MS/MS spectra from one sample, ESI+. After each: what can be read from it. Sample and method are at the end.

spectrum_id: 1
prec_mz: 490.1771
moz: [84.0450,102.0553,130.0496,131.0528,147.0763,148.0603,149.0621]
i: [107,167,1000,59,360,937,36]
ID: Likely magnesium adduct ion: MgC17H30N4O11+. (p = 0.56). It comes off at 17 s.

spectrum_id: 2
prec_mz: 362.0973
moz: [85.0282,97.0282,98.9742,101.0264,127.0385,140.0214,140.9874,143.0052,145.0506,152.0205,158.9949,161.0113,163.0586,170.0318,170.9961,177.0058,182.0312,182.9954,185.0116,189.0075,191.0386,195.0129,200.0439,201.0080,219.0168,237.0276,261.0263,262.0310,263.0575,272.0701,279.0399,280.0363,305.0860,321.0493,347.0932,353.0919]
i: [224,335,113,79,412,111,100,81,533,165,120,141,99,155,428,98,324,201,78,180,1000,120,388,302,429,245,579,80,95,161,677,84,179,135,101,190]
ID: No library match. Formula: undetermined. Precursor loses C6H10O5 to 200.0439. Small ions: 85.0282 C4H5O2+. It comes off at 22 s.

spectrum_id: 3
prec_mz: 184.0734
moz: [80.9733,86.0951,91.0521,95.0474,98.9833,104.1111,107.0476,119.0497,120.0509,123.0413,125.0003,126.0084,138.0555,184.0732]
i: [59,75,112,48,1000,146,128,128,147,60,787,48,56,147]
annotation: ["H2O3P+",null,null,null,"H4O4P+",null,null,null,null,null,"C2H6O4P+",null,null,"C5H15NO4P+ (precursor)"]
ID: Ion formula C5H15NO4P+; adduct and structure open. A better scan would help confirm this. (p = 0.97). It comes off at 23 s.

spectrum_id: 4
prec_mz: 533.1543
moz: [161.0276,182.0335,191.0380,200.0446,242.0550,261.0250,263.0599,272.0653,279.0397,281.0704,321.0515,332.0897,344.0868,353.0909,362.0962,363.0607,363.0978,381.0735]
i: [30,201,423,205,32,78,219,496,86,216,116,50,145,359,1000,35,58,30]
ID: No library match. Tentative formulas, best first: C19H35O13P2+, score 0.11. Precursor loses C6H12O6 to 353.0909. It comes off at 25 s.

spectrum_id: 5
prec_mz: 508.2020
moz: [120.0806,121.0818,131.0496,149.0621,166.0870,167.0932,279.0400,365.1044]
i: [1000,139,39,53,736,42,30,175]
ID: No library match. Formula: undetermined. Small ions: 166.0870 C9H12NO2+, 120.0806 C8H10N+. It comes off at 31 s.

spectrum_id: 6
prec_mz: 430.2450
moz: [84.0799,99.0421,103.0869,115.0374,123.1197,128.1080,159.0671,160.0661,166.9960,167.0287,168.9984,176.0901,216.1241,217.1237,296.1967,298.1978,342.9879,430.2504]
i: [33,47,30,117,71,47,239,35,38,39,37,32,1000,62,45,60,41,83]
annotation: [null,null,null,null,null,null,"C10H9NO+•",null,null,null,null,null,"C10H18NO4+",null,null,null,null,null]
ID: Best ion formula, uncertain: C21H36NO8+. A better scan would help confirm this. (p = 0.70). It comes off at 206 s.

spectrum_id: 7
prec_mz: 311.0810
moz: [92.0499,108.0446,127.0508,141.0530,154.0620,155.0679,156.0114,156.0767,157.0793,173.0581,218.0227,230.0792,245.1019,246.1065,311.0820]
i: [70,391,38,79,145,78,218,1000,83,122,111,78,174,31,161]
annotation: ["C6H6N+ from *c1ccc(N)cc1","C6H6NO+",null,null,"C6H8N3O2+ from *Nc1cc(OC)nc(OC)n1",null,"C6H6NO2S+ from *S(=O)(=O)c1ccc(N)cc1","C6H10N3O2+ from *Nc1cc(OC)nc(OC)n1",null,"C9H7N3O+•","C6H8N3O4S+ from *S(=O)(=O)Nc1cc(OC)nc(OC)n1",null,null,null,"C12H15N4O4S+ (precursor)"]
ID: [M+H]+ of C12H14N4O4S, probably Sulfadimethoxine, COc1cc(NS(=O)(=O)c2ccc(N)cc2)nc(OC)n1. Likely class: Benzene and substituted derivatives. (p = 0.78). It comes off at 231 s.
Structure candidates for C12H14N4O4S [M+H]+, most likely first: Sulfadimethoxine, COc1cc(NS(=O)(=O)c2ccc(N)cc2)nc(OC)n1 78%; sulphamoprine, COc1cc(OC)nc(NS(=O)(=O)c2ccc(N)cc2)n1 9%; Sulfadoxine, COc1ncnc(NS(=O)(=O)c2ccc(N)cc2)c1OC 5%; none of these 8%

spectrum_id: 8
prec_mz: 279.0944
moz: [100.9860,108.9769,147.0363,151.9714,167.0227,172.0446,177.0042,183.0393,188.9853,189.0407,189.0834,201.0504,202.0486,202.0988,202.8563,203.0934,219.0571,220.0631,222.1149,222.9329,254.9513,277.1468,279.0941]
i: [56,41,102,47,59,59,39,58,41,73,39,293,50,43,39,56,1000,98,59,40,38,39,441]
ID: Best ion formula, uncertain: C18H16OP+. Some main peaks are unassigned, so the spectrum may be mixed. It comes off at 303 s.

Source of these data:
Species: Homo sapiens
Mass spectrometer: maXis
Study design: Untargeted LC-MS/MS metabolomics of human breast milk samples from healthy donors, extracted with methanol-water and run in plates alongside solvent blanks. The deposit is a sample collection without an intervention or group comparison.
Run details: clinical group: healthy; extract: methanol-water (4:1); method: positive ESI, C18 RP-UPLC, maXis Impact, 5 uL injection; material: breast milk
Keywords: breast milk, GNPS, SEED CMI
Accession: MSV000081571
